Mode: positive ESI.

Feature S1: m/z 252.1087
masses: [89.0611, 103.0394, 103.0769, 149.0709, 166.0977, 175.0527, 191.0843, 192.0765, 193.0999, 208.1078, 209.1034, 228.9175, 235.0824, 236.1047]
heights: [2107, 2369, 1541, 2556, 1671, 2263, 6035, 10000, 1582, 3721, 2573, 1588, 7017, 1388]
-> C10H14N5O3+; most likely C10H13N5O3 as [M+H]+. No structure assigned. Estimated probability 0.87. Retention time: 1.1 min.
Assigned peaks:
  89.0611 C4H9O2+
  103.0394 C4H7O3+
  103.0769 C5H11O2+
  149.0709 C8H9N2O+
  166.0977 C8H12N3O+
  192.0765 C9H10N3O2+
  209.1034 C9H13N4O2+
  235.0824 C10H11N4O3+

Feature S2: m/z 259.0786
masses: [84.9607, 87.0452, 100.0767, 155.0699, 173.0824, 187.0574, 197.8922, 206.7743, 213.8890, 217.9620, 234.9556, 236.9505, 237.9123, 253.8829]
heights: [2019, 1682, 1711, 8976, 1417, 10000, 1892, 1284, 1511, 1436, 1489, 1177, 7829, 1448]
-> Fragments with one fitting formula: 87.0452 C4H7O2+. Retention time: 1.2 min.

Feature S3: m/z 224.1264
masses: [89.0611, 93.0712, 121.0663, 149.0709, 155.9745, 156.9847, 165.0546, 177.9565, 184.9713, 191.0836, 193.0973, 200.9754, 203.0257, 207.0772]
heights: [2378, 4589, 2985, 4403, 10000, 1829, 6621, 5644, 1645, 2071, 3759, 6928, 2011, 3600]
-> Neutral losses: C3H9N to 165.0546. Fragments with one fitting formula: 89.0611 C4H9O2+. Possible markers: 89.0611 (polyethylene glycol unit). Retention time: 1.0 min.

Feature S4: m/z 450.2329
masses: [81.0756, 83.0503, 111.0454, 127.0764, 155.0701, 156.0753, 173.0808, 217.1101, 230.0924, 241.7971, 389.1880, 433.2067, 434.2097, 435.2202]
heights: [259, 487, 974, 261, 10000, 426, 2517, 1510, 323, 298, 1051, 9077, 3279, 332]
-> [M+NH4]+ of C20H32O10, probably 1,4,7,14,17,20-hexaoxacyclohexacosane-8,13,21,26-tetrone, O=C1CCCCC(=O)OCCOCCOC(=O)CCCCC(=O)OCCOCCO1. Class: Carboxylic acids and derivatives. Estimated probability 0.72. Retention time: 1.3 min.
Chance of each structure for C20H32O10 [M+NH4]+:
  1,4,7,14,17,20-hexaoxacyclohexacosane-8,13,21,26-tetrone, O=C1CCCCC(=O)OCCOCCOC(=O)CCCCC(=O)OCCOCCO1 0.72
  none of these 0.28
Assigned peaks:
  83.0503 C5H7O+
  111.0454 C6H7O2+
  173.0808 C8H13O4+
  433.2067 C20H33O10+

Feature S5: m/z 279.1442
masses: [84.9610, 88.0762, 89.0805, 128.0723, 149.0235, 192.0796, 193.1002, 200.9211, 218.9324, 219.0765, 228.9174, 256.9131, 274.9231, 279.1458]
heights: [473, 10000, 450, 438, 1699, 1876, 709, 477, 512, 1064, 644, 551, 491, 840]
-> C13H19N4O3+; most likely C13H18N4O3 as [M+H]+. No structure assigned. Estimated probability 0.89. Retention time: 1.1 min.
Assigned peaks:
  88.0762 C4H10NO+
  149.0235 C8H5O3+
  219.0765 C11H11N2O3+
  279.1458 C13H19N4O3+ (precursor)

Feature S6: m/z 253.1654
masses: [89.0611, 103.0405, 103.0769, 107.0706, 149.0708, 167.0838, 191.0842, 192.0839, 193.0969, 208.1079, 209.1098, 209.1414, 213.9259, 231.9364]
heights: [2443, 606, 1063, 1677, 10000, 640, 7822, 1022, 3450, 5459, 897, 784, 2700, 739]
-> The ion is C11H25O6+. This scan alone may not settle the call. Much of the strong signal is not assigned to this ion. Retention time: 1.2 min.

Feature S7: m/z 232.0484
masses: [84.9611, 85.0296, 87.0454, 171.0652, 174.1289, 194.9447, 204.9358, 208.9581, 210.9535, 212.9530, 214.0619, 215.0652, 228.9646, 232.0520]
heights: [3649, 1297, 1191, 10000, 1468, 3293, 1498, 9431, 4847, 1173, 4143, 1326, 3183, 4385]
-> Ion formula probably C9H11KN3O2+. Another ion of the same compound would help confirm this. Retention time: 1.2 min.

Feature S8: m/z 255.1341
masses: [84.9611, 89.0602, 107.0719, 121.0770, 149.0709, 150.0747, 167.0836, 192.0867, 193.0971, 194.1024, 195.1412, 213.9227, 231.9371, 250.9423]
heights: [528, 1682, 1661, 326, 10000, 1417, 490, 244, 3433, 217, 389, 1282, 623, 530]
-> [M+H]+ of C12H18N2O4; a weak lead is Cc1ccc(NC(=O)OCCOCCO)cc1N or something close to it. Class: Benzene and substituted derivatives. Estimated probability 0.51. Retention time: 1.2 min.
Chance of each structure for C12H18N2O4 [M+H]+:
  Cc1ccc(NC(=O)OCCOCCO)cc1N 0.39
  Cc1ccc(N)cc1NC(=O)OCCOCCO 0.21
  Cc1c(N)cccc1NC(=O)OCCOCCO 0.15
  none of these 0.25
Assigned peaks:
  89.0602 C4H9O2+
  107.0719 C4H11O3+
  149.0709 C8H9N2O+
  193.0971 C10H13N2O2+

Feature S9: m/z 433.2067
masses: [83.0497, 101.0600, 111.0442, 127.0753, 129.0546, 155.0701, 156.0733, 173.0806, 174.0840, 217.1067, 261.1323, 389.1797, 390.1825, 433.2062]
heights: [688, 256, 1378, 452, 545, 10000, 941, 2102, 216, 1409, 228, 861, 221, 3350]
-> [M+H]+ of C20H32O10; best candidate, uncertain: 1,4,7,14,17,20-hexaoxacyclohexacosane-8,13,21,26-tetrone, O=C1CCCCC(=O)OCCOCCOC(=O)CCCCC(=O)OCCOCCO1. Class: Carboxylic acids and derivatives. Estimated probability 0.67. Retention time: 1.4 min.
Chance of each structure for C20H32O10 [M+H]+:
  1,4,7,14,17,20-hexaoxacyclohexacosane-8,13,21,26-tetrone, O=C1CCCCC(=O)OCCOCCOC(=O)CCCCC(=O)OCCOCCO1 0.67
  none of these 0.33
Assigned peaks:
  83.0497 C5H7O+
  111.0442 C6H7O2+
  127.0753 C7H11O2+
  129.0546 C6H9O3+
  173.0806 C8H13O4+
  217.1067 C10H17O5+
  389.1797 C18H29O9+
  433.2062 C20H33O10+ (precursor)

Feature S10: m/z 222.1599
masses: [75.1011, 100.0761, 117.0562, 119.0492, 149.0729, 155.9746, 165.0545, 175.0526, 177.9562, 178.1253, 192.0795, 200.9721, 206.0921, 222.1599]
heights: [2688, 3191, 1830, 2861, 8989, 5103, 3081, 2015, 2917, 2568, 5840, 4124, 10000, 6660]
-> C12H20N3O+; most likely C12H19N3O as [M+H]+. No structure assigned. Much of the strong signal is not assigned to this ion. Retention time: 1.3 min.

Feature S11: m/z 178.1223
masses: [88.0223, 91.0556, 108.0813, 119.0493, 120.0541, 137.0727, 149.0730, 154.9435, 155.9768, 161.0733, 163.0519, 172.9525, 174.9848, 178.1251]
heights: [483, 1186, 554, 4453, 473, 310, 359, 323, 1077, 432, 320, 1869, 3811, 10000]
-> Neutral losses: C3H9N to 119.0493. Fragments with one fitting formula: 108.0813 C7H10N+, 91.0556 C7H7+. Possible markers: 91.0556 (benzyl or tropylium). Retention time: 1.3 min.

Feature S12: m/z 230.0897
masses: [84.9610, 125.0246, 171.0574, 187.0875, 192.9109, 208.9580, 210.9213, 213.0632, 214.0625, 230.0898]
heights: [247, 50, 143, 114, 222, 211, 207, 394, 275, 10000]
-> The ion is C10H13N3NaO2+. Another ion of the same compound would help confirm this. Retention time: 1.4 min.

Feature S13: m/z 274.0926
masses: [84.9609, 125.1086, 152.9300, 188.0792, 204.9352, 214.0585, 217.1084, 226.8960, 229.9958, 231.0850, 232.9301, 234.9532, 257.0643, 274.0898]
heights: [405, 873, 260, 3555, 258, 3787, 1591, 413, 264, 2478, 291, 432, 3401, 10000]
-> Ion formula probably C10H13N5NaO3+. Another ion of the same compound would help confirm this. Estimated probability 0.69. Retention time: 1.1 min.
Assigned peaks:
  125.1086 C7H13N2+
  214.0585 C9H9N3NaO2+
  231.0850 C9H12N4NaO2+
  257.0643 C10H10N4NaO3+
  274.0898 C10H13N5NaO3+ (precursor)

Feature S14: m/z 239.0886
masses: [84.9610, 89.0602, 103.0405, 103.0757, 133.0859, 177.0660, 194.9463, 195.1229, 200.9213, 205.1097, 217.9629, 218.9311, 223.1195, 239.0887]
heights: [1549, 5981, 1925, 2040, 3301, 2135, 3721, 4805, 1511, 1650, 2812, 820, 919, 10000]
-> Ion formula probably C10H16NaO5+. Another ion of the same compound would help confirm this. Retention time: 1.2 min.

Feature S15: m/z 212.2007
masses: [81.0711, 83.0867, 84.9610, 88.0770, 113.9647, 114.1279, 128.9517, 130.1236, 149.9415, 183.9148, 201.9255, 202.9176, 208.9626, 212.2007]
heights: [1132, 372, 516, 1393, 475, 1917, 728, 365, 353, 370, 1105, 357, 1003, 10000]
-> C13H26NO+; most likely C13H25NO as [M+H]+. No structure assigned. Retention time: 1.0 min.

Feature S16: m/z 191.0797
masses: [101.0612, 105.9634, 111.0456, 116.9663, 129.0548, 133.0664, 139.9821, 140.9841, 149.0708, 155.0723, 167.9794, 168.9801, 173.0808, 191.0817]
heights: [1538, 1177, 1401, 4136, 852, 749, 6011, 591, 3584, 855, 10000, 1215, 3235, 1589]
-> Reads as inorganic or metal-containing ion. This scan alone may not settle the call. Estimated probability 0.75. Retention time: 1.4 min.

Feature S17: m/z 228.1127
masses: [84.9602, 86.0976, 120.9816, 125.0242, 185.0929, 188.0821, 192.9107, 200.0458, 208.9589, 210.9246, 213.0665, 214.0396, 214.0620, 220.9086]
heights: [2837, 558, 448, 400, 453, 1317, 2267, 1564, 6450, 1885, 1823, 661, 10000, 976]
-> Ion formula probably C11H15N3NaO+. Another ion of the same compound would help confirm this. Much of the strong signal is not assigned to this ion. Retention time: 1.0 min.

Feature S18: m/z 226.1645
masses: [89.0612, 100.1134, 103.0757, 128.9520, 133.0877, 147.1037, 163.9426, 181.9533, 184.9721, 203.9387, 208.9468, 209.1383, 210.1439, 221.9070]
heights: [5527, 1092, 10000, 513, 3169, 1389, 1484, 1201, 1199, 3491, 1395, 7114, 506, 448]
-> [M+NH4]+ of C9H20O5, probably COCCOCCOCCOCCO. Class: Organooxygen compounds. Estimated probability 0.80. Retention time: 1.3 min.
Chance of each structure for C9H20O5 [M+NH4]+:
  COCCOCCOCCOCCO 0.80
  none of these 0.20
Assigned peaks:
  89.0612 C4H9O2+
  103.0757 C5H11O2+ from *CCOCCOC
  209.1383 C9H21O5+

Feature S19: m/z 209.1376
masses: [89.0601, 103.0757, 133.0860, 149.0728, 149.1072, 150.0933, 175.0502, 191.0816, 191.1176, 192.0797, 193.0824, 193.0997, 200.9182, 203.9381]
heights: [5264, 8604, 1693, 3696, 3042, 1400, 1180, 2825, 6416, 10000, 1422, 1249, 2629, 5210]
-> The ion is C9H21O5+. This scan alone may not settle the call. Much of the strong signal is not assigned to this ion. Retention time: 1.1 min.

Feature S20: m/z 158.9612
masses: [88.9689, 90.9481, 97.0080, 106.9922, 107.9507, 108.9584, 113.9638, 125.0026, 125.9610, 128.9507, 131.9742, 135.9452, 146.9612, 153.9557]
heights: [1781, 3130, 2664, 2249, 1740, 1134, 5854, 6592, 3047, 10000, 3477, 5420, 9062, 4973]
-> Reads as inorganic or metal-containing ion. Estimated probability 0.80. Retention time: 1.4 min.

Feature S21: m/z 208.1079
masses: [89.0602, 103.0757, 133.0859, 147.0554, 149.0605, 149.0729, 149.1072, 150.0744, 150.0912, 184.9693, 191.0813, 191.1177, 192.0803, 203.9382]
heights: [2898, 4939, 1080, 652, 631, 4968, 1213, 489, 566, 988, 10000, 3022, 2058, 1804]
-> Ion formula probably C10H14N3O2+. Estimated probability 0.89. Retention time: 1.2 min.
Assigned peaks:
  103.0757 C5H11O2+
  147.0554 C8H7N2O+
  149.0605 C9H9O2+
  149.1072 C9H13N2+
  150.0912 C9H12NO+
  191.0813 C10H11N2O2+

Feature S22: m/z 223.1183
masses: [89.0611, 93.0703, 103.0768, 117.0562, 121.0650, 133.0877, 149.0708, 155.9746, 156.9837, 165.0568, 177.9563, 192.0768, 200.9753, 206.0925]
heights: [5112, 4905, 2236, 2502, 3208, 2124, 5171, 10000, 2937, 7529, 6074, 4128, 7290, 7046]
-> The ion is C9H19O6+. This scan alone may not settle the call. Much of the strong signal is not assigned to this ion. Retention time: 1.1 min.

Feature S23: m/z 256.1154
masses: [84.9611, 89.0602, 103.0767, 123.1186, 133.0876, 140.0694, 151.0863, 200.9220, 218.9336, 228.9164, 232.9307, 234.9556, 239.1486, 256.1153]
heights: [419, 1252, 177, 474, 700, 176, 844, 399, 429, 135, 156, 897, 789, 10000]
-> The ion is C10H19NNaO5+. This scan alone may not settle the call. Retention time: 1.0 min.

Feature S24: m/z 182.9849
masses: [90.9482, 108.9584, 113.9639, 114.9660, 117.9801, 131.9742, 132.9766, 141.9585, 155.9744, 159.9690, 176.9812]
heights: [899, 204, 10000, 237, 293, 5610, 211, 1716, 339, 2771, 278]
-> Reads as inorganic or metal-containing ion. Estimated probability 0.80. Retention time: 1.4 min.

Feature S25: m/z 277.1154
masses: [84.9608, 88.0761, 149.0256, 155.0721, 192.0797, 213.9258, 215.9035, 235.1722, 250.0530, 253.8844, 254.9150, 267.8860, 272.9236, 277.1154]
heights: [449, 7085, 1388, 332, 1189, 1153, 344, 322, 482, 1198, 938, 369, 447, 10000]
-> [M+Na]+ of C12H18N2O4; a weak lead is Cc1ccc(NC(=O)OCCOCCO)cc1N or something close to it. Class: Benzene and substituted derivatives. Another ion of the same compound would help confirm this. Estimated probability 0.50. Retention time: 1.2 min.
Assigned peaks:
  88.0761 C4H10NO+
  277.1154 C12H18N2NaO4+ (precursor)

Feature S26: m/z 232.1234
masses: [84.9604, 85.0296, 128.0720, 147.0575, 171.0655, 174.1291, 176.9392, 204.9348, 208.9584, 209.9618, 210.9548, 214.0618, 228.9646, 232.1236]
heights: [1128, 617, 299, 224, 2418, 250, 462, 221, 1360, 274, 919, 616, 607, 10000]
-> Ion formula probably C9H20NaO5+. The selected precursor is its M+1 isotope peak. Retention time: 1.3 min.

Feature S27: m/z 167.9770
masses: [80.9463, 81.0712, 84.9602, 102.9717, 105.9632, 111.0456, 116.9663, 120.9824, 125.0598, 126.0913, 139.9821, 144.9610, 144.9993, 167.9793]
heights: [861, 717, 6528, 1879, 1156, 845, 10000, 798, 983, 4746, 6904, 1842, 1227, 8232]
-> Reads as inorganic or metal-containing ion. Estimated probability 0.80. Retention time: 1.2 min.

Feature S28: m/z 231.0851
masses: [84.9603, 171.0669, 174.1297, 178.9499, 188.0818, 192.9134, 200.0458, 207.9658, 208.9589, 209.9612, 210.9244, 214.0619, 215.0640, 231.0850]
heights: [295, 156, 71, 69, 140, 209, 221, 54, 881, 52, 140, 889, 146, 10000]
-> Ion formula probably C9H12N4NaO2+. This scan alone may not settle the call. Retention time: 1.0 min.

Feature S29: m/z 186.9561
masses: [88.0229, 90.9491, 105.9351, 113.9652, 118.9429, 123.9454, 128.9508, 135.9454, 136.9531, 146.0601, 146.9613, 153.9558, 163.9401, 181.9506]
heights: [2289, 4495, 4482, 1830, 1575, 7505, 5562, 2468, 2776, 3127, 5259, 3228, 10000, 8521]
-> Reads as inorganic or metal-containing ion. Estimated probability 0.80. Retention time: 1.0 min.

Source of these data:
Organism or sample type: Homo sapiens
MS platform: Q Exactive
Preparation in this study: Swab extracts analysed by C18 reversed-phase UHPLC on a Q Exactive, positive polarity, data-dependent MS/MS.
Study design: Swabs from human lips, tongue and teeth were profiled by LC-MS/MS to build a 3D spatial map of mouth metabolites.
Material: mouth swab
Method: C18 RP-UHPLC, Q Exactive, positive mode
Title: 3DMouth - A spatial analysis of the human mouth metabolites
